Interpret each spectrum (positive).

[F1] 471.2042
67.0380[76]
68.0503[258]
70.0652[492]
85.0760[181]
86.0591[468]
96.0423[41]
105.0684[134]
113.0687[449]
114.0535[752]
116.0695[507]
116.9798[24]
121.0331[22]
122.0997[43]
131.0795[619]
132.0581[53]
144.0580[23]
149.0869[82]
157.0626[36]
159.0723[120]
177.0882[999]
Small ions: 116.0695 C5H10NO2+, 86.0591 C4H8NO+, 85.0760 C4H9N2+, 70.0652 C4H8N+, 68.0503 C4H6N+. tR 1298 s.

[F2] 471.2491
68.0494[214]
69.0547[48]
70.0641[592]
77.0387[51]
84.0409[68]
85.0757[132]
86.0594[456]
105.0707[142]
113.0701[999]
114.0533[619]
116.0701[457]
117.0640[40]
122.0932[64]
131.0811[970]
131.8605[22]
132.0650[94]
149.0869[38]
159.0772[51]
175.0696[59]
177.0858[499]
Formula candidates: C26H35N2O6+ (88% of fragment height). Small ions: 116.0701 C5H10NO2+, 86.0594 C4H8NO+, 85.0757 C4H9N2+, 70.0641 C4H8N+. tR 1299 s.

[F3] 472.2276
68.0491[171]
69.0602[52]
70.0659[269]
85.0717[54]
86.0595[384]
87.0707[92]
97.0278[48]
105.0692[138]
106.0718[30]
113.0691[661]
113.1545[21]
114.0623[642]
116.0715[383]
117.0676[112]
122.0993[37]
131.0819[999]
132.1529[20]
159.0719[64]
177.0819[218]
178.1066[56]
Small ions: 116.0715 C5H10NO2+, 86.0595 C4H8NO+, 70.0659 C4H8N+. tR 1301 s.

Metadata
Organism or sample type: Streptomyces sp.
Mass spectrometer: 6530A Q-TOF LC/MS
Study design: Extracts of environmental Streptomyces and Nocardia actinobacterial isolates from Mexico were profiled by LC-MS/MS for natural products discovery. The design is a survey of isolates without treatment groups.
Run details: latitude and longitude as deposited: 18.06 N, 89.48 W; strain: KL118A
Title: Mexican Actinobacterial Isolates
Tags: Streptomyces, Nocardia, Natural products
